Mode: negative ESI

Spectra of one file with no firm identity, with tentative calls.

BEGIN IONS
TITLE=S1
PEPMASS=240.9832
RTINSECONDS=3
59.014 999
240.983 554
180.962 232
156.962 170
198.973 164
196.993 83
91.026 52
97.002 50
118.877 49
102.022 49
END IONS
Precursor loses C2H2O to 198.973, C2H4O2 to 180.962. Ranked ion formulas (unconfirmed): C11H7Cl2O2- 0.19.

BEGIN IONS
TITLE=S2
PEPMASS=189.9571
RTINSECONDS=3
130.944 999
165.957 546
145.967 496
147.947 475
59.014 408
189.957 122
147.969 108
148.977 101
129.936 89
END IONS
Reads as inorganic or metal-containing ion.

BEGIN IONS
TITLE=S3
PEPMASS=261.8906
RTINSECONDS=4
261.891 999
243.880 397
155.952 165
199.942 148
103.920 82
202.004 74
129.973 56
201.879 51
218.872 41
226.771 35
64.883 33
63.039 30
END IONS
Reads as inorganic or metal-containing ion.

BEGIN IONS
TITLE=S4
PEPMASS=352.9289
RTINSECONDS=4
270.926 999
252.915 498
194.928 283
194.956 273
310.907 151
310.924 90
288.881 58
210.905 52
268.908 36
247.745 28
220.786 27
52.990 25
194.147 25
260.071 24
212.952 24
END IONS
Reads as inorganic or metal-containing ion.

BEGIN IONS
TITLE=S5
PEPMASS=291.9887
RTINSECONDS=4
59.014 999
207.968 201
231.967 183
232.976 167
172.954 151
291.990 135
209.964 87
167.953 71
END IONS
Reads as inorganic or metal-containing ion.

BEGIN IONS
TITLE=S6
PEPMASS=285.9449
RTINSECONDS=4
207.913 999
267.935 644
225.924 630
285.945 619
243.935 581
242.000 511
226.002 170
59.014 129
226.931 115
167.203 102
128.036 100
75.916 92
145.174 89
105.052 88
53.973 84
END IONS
Reads as inorganic or metal-containing ion.

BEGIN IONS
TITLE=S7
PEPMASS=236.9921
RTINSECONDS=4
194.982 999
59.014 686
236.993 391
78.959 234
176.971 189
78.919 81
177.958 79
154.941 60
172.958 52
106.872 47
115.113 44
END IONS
Reads as inorganic or metal-containing ion.

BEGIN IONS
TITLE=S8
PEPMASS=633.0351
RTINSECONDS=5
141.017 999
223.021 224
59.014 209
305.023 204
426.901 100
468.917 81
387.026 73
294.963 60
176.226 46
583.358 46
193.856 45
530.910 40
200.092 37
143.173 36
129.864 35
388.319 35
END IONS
Reads as salt cluster ion (C16H24O16Na7-).

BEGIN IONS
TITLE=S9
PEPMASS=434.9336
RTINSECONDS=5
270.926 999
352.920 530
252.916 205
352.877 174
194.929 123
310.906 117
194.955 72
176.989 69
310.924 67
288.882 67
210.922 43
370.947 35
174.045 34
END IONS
Reads as inorganic or metal-containing ion.

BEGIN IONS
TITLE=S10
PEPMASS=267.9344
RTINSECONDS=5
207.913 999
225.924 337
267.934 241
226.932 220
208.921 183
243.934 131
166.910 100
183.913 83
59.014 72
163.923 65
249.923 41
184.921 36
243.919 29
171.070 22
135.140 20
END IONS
Precursor loses C2H2O to 225.924, C2H4O2 to 207.913.

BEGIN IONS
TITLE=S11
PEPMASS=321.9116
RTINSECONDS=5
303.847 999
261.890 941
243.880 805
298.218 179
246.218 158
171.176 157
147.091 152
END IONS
Precursor loses C2H4O2 to 261.890.

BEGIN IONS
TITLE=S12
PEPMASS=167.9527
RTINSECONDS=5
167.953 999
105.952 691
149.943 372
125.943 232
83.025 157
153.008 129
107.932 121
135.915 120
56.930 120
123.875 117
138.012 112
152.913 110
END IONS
Precursor loses H2O to 149.943, C2H2O to 125.943, C2H4O2 to 107.932.

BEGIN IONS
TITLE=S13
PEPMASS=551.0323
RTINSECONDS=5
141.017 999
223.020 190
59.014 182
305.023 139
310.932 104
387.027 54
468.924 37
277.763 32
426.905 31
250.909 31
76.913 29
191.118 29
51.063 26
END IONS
Reads as salt cluster ion (C14H21O14Na6-).

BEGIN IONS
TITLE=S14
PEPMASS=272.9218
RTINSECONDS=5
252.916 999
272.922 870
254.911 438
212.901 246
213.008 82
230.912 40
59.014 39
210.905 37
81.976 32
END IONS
Precursor loses H2O to 254.911, HF to 252.916, C2H4O2 to 212.901.

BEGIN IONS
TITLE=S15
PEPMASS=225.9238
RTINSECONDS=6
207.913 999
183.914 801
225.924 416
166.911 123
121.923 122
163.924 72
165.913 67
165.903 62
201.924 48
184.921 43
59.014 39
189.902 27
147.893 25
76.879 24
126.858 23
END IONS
Precursor loses H2O to 207.913, C2H2O to 183.914.

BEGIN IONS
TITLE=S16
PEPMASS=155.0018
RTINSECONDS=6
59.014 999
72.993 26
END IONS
Ranked ion formulas (unconfirmed): C3H7O5S- 0.89. Top candidate: [M-H]- of C3H8O5S.

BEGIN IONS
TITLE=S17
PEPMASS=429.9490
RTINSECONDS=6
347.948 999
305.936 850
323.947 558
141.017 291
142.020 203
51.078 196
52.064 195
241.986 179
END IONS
Reads as inorganic or metal-containing ion.

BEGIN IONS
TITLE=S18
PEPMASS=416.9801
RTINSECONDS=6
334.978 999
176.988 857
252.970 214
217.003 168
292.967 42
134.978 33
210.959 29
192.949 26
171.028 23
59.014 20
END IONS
Reads as inorganic or metal-containing ion.

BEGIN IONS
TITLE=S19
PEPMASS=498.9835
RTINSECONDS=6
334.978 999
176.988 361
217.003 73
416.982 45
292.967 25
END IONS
Reads as inorganic or metal-containing ion.

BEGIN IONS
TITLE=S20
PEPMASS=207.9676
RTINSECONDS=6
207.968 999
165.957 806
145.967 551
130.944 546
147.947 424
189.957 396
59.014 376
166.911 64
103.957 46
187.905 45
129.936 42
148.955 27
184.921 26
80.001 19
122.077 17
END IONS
Reads as inorganic or metal-containing ion.

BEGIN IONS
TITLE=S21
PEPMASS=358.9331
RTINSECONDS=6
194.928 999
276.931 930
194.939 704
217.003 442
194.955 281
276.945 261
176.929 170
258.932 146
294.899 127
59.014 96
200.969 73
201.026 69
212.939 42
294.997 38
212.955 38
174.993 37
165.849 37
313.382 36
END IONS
Reads as inorganic or metal-containing ion.

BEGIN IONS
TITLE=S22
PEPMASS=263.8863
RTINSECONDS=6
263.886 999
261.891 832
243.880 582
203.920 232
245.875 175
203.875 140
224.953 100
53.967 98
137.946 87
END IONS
Reads as inorganic or metal-containing ion.

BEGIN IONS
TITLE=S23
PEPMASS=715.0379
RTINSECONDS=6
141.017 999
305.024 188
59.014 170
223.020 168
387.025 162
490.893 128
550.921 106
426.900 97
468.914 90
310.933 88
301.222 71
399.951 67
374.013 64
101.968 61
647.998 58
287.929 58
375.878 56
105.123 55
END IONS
Reads as salt cluster ion (C18H27O18Na8-).

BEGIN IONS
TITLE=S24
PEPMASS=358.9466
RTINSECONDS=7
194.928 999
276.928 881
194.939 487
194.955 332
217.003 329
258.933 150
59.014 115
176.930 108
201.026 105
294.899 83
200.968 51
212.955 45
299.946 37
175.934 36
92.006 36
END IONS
Reads as inorganic or metal-containing ion.

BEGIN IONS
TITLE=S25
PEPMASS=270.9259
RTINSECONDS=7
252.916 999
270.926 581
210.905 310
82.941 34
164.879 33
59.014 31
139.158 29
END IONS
Precursor loses H2O to 252.916, C2H4O2 to 210.905.
